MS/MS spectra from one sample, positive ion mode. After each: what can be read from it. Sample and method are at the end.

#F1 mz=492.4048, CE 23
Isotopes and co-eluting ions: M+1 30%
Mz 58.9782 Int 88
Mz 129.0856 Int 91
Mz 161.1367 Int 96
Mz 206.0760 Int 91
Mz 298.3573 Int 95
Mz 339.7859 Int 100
Best ion formula, uncertain: C30H54NO4+. This scan alone may not settle the call. Some main peaks are unassigned, so the spectrum may be mixed. Retention time: 9.3 min.

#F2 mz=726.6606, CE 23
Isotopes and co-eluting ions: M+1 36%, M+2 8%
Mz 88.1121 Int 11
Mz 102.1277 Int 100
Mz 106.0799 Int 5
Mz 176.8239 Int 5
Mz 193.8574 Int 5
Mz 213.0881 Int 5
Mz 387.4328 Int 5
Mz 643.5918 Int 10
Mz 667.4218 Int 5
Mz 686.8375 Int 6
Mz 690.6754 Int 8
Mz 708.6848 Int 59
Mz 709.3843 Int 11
Best ion formula, uncertain: C44H88NO6+. Estimated probability 0.80. Retention time: 9.3 min.

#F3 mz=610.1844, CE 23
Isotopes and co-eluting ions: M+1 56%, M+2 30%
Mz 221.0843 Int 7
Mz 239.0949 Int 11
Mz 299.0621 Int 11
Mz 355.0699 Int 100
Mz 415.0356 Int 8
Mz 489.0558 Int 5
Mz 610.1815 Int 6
Likely siloxane background ion. Estimated probability 0.95. Retention time: 9.4 min.

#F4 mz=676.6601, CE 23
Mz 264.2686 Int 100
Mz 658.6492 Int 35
Best ion formula, uncertain: C44H86NO3+. Class: Sphingolipids. Estimated probability 0.82. The spectrum may be mixed. Retention time: 9.4 min.
Annotated peaks: m/z 658.6492 C44H84NO2+ (H2O lost); m/z 264.2686 C18H34N+

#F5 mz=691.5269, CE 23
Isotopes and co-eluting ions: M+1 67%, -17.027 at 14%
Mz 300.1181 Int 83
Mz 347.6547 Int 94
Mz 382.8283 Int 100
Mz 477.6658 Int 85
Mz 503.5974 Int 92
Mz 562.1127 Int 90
Best ion formula, uncertain: C40H76KO6+. This ion alone may not settle the call. Retention time: 9.4 min.

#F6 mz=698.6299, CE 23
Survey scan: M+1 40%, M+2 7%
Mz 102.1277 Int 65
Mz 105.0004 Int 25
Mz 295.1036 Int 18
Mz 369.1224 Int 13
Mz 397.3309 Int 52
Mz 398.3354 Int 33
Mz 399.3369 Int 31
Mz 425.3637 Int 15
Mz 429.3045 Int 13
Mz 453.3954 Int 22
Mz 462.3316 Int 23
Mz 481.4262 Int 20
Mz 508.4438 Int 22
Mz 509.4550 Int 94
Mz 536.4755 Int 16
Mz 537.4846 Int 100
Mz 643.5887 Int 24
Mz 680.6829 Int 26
Best ion formula, uncertain: C42H84NO6+. Retention time: 9.4 min.

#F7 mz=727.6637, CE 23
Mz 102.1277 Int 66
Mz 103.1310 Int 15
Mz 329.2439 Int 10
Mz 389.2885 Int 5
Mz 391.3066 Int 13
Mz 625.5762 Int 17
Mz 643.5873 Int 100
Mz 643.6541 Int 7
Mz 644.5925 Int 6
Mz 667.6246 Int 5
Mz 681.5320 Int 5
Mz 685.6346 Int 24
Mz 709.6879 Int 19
Best ion formula, uncertain: C44H88NO6+. What was isolated is the M+1 isotope of that ion. Estimated probability 0.83. The spectrum may be mixed. Retention time: 9.4 min.

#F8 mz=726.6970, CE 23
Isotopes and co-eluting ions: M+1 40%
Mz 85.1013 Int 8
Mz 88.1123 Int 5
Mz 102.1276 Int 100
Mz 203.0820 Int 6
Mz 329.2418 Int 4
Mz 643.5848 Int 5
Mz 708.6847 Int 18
Best ion formula, uncertain: C45H92NO5+. This scan alone may not settle the call. Estimated probability 0.89. Retention time: 9.4 min.
Annotated peaks: m/z 708.6847 C45H90NO4+ (H2O lost); m/z 85.1013 C6H13+

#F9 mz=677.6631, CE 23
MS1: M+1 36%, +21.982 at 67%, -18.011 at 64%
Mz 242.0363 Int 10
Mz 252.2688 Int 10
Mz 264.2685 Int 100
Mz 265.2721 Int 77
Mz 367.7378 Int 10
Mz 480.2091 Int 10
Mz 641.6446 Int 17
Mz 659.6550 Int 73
Best ion formula, uncertain: C44H86NO3+. What was isolated is the M+1 isotope of that ion. Retention time: 9.4 min.

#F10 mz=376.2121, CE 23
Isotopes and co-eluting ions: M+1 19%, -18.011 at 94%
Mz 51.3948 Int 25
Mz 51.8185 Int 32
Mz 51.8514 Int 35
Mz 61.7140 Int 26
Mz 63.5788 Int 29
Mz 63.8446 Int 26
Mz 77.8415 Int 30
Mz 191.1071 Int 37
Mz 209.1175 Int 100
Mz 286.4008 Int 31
Best ion formula, uncertain: C21H30NO5+. This scan alone may not settle the call. Some main peaks are unassigned, so the spectrum may be mixed. Retention time: 9.4 min.

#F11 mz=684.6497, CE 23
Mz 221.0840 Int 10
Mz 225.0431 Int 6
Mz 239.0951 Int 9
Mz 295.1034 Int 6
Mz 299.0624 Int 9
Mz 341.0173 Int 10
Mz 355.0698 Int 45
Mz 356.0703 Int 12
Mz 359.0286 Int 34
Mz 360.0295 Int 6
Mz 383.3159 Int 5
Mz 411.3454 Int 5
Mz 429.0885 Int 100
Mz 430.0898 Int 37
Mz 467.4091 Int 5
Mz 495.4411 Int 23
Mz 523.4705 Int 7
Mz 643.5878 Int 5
Best ion formula, uncertain: C42H86NO5+. This spectrum alone may not be enough to confirm it. Some main peaks are unassigned, so the spectrum may be mixed. The spectrum may be mixed. Retention time: 9.4 min.

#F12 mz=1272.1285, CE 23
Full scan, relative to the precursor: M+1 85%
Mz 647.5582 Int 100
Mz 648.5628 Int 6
Best ion formula, uncertain: C78H152NaO10+. Some main peaks are unassigned, so the spectrum may be mixed. Retention time: 9.4 min.

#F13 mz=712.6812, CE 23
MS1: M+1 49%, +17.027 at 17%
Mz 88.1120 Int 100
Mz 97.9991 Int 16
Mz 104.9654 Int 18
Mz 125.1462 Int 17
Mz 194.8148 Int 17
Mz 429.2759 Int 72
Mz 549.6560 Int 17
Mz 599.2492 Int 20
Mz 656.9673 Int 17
Best ion formula, uncertain: C44H90NO5+. Some main peaks are unassigned, so the spectrum may be mixed. Retention time: 9.4 min.

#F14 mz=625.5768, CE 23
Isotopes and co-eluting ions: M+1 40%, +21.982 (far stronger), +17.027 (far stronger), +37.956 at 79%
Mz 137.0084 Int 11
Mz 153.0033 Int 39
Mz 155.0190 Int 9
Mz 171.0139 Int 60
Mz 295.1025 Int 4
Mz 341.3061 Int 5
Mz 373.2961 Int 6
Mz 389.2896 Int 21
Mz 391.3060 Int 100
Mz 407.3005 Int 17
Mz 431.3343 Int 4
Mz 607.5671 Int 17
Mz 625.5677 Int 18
Composition C39H77O5+; not identified further. This scan alone may not settle the call. Some main peaks are unassigned, so the spectrum may be mixed. Retention time: 9.4 min.

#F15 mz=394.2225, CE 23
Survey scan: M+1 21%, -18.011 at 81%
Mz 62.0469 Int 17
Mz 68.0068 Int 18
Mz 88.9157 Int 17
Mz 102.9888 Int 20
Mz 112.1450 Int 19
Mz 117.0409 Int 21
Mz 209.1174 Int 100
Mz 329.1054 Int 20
Best ion formula, uncertain: C21H32NO6+. Retention time: 9.5 min.

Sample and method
Sample origin: Homo sapiens
Instrument: Thermo Orbitrap Exploris 240
Strain: HFF-hTERT fibroblasts
Treatment: HCMV infection (TB40/E-GFP)
Time: 72 hours post infection
Material: cultured fibroblast cells
This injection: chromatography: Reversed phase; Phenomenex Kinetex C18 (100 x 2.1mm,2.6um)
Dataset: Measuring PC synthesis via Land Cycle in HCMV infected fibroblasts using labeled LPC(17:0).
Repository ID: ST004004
